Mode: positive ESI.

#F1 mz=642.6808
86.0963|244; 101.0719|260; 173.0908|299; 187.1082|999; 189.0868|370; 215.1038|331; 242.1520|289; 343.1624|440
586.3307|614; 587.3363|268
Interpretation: Fragments with one fitting formula: 101.0719 C4H9N2O+, 86.0963 C5H12N+. Often a marker: 86.0963 (leucine or isoleucine immonium); isomers are possible. Formula: undetermined. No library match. Retention 209 s.

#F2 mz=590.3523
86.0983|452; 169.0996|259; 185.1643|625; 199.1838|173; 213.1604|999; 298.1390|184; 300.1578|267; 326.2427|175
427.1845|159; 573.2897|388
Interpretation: Formula: undetermined. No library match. Retention 214 s.

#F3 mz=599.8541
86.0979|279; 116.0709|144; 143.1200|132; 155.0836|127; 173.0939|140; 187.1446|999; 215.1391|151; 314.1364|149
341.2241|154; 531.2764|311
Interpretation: Fragments with one fitting formula: 116.0709 C5H10NO2+. Formula: undetermined. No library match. Retention 219 s.

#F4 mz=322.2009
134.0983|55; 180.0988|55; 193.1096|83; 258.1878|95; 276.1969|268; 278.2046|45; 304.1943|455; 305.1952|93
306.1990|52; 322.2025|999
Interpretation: Tentative composition C18H28NO4+. Retention 219 s.

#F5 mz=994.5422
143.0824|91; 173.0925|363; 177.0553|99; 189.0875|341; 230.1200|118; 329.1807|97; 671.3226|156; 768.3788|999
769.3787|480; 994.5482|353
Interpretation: Fragments with one fitting formula: 173.0925 C7H13N2O3+. Formula: undetermined. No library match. Retention 220 s.

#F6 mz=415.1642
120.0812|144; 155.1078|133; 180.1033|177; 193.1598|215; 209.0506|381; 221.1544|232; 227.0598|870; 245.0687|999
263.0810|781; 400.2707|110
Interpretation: Fragments with one fitting formula: 155.1078 C9H15O2+, 120.0812 C8H10N+. Formula: undetermined. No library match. Retention 224 s.

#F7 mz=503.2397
144.1043|116; 148.0034|999; 159.0899|106 "C8H12N2Na+"; 177.0558|101 "C10H9O3+"; 234.1469|262 "C12H21NNaO2+"; 319.1522|352; 320.1593|91; 374.1598|110
444.1688|478 "C18H31NNaO8S+ (C3H9N lost)"; 503.2375|440 "C21H40N2NaO8S+ (precursor)"
Interpretation: Likely formula C21H40N2O8S ([M+Na]+, ion C21H40N2NaO8S+). Class: Fatty Acyls. Confidence 0.89. Retention 226 s.
Ranked candidates for C21H40N2O8S [M+Na]+: C[N+](C)(C)CC(CC(=O)[O-])OC(=O)CCCCCCCCCCC(=O)NCCS(=O)(=O)O (in silico): 22%; not listed: 78%

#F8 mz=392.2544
86.0965|999 "C5H12N+"; 120.0815|738 "C8H10N+"; 155.0840|64; 161.1303|65; 166.0861|128 "C9H12NO2+"; 180.1016|81 "C10H14NO2+"; 199.1814|228 "C11H23N2O+ (C10H11NO3 lost)"; 200.1839|57
233.1649|115 "C14H21N2O+ (C7H13NO3 lost)"; 279.1720|156 "C15H23N2O3+ (C6H11NO lost)"
Interpretation: Tentatively Leu-Ile-Phe, CCC(C)C(NC(=O)C(N)CC(C)C)C(=O)NC(Cc1ccccc1)C(=O)O or a related isomer (C21H33N3O4, [M+H]+). Class: Polypeptides. Confidence 0.52. Retention 227 s.
Ranked candidates for C21H33N3O4 [M+H]+: Leu-Leu-Phe, CC(C)CC(N)C(=O)NC(CC(C)C)C(=O)NC(Cc1ccccc1)C(=O)O: 14%; Ile-Leu-Phe, CCC(C)C(N)C(=O)NC(CC(C)C)C(=O)NC(Cc1ccccc1)C(=O)O: 5%; Ile-Ile-Phe, CCC(C)C(N)C(=O)NC(C(=O)NC(Cc1ccccc1)C(=O)O)C(C)CC: 4%; Leu-Ile-Phe, CCC(C)C(NC(=O)C(N)CC(C)C)C(=O)NC(Cc1ccccc1)C(=O)O: 3%; not listed: 74%

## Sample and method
Organism or sample type: Acinonyx jubatus
Instrument: maXis
Sample metadata: health: unhealthy (liver necrosis syndrome or other condition); material: feces; treatment: pre-transition diet
Data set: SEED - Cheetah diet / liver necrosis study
